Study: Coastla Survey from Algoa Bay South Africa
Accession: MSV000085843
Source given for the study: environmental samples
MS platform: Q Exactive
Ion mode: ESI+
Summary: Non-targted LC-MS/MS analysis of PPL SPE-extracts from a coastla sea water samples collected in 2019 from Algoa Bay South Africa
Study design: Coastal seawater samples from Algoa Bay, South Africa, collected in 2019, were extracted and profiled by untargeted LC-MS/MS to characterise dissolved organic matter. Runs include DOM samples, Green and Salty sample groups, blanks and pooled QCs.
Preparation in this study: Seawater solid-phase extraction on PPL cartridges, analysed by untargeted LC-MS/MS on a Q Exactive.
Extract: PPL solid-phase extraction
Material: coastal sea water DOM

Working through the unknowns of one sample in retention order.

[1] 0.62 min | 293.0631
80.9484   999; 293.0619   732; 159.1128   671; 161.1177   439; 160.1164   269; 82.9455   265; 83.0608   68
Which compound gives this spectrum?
Low-mass fragments fit 83.0608 C4H7N2+.

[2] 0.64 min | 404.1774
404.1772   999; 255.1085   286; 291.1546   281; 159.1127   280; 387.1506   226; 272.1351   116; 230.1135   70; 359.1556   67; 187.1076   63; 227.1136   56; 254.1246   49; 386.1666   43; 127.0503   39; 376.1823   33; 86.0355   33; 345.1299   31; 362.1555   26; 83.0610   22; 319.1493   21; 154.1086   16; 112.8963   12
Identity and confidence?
Tentative composition C15H26N5O8+.
Peaks: 404.1772 C15H26N5O8+ precursor; 387.1506 C15H23N4O8+ (loss of NH3); 386.1666 C15H24N5O7+ (loss of H2O); 376.1823 C14H26N5O7+ (loss of CO); 362.1555 C14H24N3O8+ (loss of CH2N2); 359.1556 C14H23N4O7+ (loss of CH3NO); 345.1299 C14H21N2O8+ (loss of CH5N3); 291.1546 C12H23N2O6+; 272.1351 C10H18N5O4+; 230.1135 C9H16N3O4+; 187.1076 C8H15N2O3+; 159.1127 C7H15N2O2+; 154.1086 C6H12N5+; 127.0503 C5H7N2O2+; 83.0610 C4H7N2+

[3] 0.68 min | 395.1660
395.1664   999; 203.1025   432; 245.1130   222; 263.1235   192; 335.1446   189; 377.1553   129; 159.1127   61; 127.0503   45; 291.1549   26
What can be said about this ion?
Tentative formulas, best first: C15H27N2O10+ (87% of fragment height). If right, neutral C15H26N2O10, [M+H]+. If C15H27N2O10+: peaks explained: 377.1553 C15H25N2O9+, 335.1446 C13H23N2O8+, 291.1549 C12H23N2O6+, 263.1235 C10H19N2O6+, 245.1130 C10H17N2O5+, 203.1025 C8H15N2O4+, 159.1127 C7H15N2O2+, 127.0503 C5H7N2O2+. Neutral losses: H2O to 377.1553, C2H4O2 to 335.1446, C5H8O4 to 263.1235.

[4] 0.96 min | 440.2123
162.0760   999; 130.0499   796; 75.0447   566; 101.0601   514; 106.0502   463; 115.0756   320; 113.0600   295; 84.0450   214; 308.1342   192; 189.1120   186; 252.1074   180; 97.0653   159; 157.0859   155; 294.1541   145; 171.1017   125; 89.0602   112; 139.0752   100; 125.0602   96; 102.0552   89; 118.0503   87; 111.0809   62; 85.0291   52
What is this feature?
Tentative composition C18H34NO11+.
Peaks: 308.1342 C12H22NO8+; 252.1074 C9H18NO7+; 189.1120 C9H17O4+; 171.1017 C9H15O3+; 162.0760 C6H12NO4+; 157.0859 C8H13O3+; 139.0752 C8H11O2+; 130.0499 C5H8NO3+; 125.0602 C7H9O2+; 118.0503 C4H8NO3+; 115.0756 C6H11O2+; 113.0600 C6H9O2+; 111.0809 C7H11O+; 106.0502 C3H8NO3+; 102.0552 C4H8NO2+; 101.0601 C5H9O2+; 97.0653 C6H9O+; 89.0602 C4H9O2+; 85.0291 C4H5O2+; 84.0450 C4H6NO+; 75.0447 C3H7O2+

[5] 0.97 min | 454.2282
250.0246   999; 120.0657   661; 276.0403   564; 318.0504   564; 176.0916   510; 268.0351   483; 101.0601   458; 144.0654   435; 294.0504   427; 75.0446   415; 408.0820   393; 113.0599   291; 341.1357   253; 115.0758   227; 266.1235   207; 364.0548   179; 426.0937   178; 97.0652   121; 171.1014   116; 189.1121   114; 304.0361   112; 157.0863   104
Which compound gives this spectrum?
Low-mass fragments fit 171.1014 C9H15O3+, 157.0863 C8H13O3+, 144.0654 C6H10NO3+, 120.0657 C4H10NO3+, 115.0758 C6H11O2+, 113.0599 C6H9O2+, 101.0601 C5H9O2+, 97.0652 C6H9O+, 75.0446 C3H7O2+.

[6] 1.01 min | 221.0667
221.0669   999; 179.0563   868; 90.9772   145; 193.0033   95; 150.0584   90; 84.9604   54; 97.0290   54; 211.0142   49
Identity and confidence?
C9H9N4O3+; most likely C9H8N4O3 as [M+H]+. No structure assigned.
Peaks: 221.0669 C9H9N4O3+ precursor; 179.0563 C7H7N4O2+ (loss of C2H2O); 97.0290 C5H5O2+

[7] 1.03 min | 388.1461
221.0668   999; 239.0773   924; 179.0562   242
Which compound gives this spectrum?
Tentative composition C14H22N5O8+.

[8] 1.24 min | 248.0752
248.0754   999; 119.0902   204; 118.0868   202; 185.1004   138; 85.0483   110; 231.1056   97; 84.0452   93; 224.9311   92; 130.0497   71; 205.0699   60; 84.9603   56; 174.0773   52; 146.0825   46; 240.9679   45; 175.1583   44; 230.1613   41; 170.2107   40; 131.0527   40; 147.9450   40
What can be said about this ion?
The ion is C8H11N5NaO3+. This ion alone may not settle the call.

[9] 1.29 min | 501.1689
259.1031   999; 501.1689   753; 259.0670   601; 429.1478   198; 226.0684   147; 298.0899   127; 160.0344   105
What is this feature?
Likely (NAG)(anNAM)-None, CC(=O)NC1C(OC2C3COC(O3)C(NC(C)=O)C2OC(C)C(=O)O)OC(CO)C(O)C1O (C19H30N2O12, [M+Na]+). This scan alone may not settle the call.
Peaks: 501.1689 C19H30N2NaO12+ precursor; 429.1478 C16H26N2NaO10+ (loss of C3H4O2); 298.0899 C11H17NNaO7+; 259.1031 C8H19O9+; 259.0670 C7H15O10+; 226.0684 C8H13NNaO5+
Candidates for C19H30N2O12 [M+Na]+, with the chance of each: 71% (NAG)(anNAM)-None, CC(=O)NC1C(OC2C3COC(O3)C(NC(C)=O)C2OC(C)C(=O)O)OC(CO)C(O)C1O; 29% not listed

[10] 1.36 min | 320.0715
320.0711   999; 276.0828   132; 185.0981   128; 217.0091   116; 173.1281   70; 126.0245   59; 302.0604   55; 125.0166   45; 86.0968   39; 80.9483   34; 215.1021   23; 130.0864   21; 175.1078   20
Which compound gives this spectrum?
Neutral losses: CO2 to 276.0828. Low-mass fragments fit 86.0968 C5H12N+. Often a marker: 86.0968 (leucine or isoleucine immonium); isomers are possible.

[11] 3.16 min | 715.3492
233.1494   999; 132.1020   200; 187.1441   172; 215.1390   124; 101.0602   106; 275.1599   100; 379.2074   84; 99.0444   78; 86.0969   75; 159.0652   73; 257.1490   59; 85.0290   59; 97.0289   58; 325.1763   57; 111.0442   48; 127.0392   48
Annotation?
Tentative formulas, best first: C30H55N2O17+ (96% of fragment height). Low-mass fragments fit 159.0652 C7H11O4+, 132.1020 C6H14NO2+, 101.0602 C5H9O2+, 99.0444 C5H7O2+, 97.0289 C5H5O2+, 86.0969 C5H12N+, 85.0290 C4H5O2+.

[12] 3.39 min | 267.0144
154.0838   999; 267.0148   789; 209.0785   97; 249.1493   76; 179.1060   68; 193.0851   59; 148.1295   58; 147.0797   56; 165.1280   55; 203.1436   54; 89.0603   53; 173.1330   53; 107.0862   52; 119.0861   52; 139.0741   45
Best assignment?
Unknown.

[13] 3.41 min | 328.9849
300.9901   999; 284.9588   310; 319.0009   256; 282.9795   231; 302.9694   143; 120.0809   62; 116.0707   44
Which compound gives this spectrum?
Neutral losses: CO to 300.9901, CH2O2 to 282.9795. Low-mass fragments fit 120.0809 C8H10N+.

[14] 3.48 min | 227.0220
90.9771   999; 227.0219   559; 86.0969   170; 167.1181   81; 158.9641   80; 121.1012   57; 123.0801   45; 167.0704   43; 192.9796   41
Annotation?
Unknown.

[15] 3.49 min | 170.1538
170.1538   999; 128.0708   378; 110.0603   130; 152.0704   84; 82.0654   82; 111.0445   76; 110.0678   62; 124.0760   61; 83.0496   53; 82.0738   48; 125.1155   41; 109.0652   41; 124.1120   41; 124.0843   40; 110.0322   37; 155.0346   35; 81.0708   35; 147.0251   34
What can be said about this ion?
C10H20NO+; most likely C10H19NO as [M+H]+. No structure assigned.

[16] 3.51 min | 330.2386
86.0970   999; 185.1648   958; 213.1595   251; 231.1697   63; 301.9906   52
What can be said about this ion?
[M+H]+ of C16H31N3O4; a weak lead is Ile-Val-Val, CCC(C)C(N)C(=O)NC(C(=O)NC(C(=O)O)C(C)C)C(C)C or something close to it.
Peaks: 231.1697 C11H23N2O3+ (loss of C5H9NO); 213.1595 C11H21N2O2+; 185.1648 C10H21N2O+; 86.0970 C5H12N+
Candidates for C16H31N3O4 [M+H]+, with the chance of each: 22% Ile-Val-Val, CCC(C)C(N)C(=O)NC(C(=O)NC(C(=O)O)C(C)C)C(C)C; 19% Leu-Val-Val, CC(C)CC(N)C(=O)NC(C(=O)NC(C(=O)O)C(C)C)C(C)C; 3% Val-Leu-Val, CC(C)CC(NC(=O)C(N)C(C)C)C(=O)NC(C(=O)O)C(C)C; 56% not listed

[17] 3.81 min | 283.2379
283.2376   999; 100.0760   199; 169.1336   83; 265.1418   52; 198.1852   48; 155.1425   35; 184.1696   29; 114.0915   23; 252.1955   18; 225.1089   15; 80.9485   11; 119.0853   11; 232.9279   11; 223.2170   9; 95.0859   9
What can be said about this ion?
Tentative formulas, best first: C16H31N2O2+ (64% of fragment height). If C16H31N2O2+: main product ions: 252.1955 C15H26NO2+, 223.2170 C14H27N2+, 198.1852 C12H24NO+, 184.1696 C11H22NO+, 169.1336 C9H17N2O+, 155.1425 C10H19O+, 119.0853 C9H11+, 114.0915 C6H12NO+, 100.0760 C5H10NO+, 95.0859 C7H11+.

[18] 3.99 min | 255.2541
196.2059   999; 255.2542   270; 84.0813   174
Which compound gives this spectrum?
Tentative composition C14H31N4+.
Peaks: 255.2542 C14H31N4+ precursor; 196.2059 C13H26N+ (loss of CH5N3); 84.0813 C5H10N+

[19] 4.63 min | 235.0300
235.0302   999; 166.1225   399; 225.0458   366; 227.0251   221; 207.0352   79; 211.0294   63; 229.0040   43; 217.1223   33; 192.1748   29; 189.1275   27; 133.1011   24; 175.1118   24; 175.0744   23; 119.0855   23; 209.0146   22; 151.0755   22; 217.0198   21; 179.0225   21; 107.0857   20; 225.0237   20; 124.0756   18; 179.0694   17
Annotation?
Neutral losses: CO to 207.0352.

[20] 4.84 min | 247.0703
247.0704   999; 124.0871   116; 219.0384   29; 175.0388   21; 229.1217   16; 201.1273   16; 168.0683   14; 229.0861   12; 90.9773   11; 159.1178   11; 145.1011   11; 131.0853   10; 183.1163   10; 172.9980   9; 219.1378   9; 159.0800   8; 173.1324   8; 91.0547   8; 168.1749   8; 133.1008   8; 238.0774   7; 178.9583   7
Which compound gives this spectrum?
The ion is C8H17NaO5P+. This ion alone may not settle the call.

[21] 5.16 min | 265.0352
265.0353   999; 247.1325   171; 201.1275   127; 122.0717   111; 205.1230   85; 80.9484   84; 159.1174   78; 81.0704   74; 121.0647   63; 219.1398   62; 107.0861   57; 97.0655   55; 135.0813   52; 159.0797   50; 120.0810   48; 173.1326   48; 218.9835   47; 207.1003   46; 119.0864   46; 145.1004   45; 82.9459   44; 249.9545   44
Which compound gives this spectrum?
Low-mass fragments fit 121.0647 C8H9O+.

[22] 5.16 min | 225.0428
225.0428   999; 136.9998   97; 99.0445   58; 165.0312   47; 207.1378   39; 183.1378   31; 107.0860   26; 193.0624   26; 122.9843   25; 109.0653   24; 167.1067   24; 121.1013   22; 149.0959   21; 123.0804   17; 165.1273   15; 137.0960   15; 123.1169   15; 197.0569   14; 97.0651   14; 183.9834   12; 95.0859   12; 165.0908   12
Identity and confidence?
Low-mass fragments fit 109.0653 C7H9O+, 99.0445 C5H7O2+, 97.0651 C6H9O+.
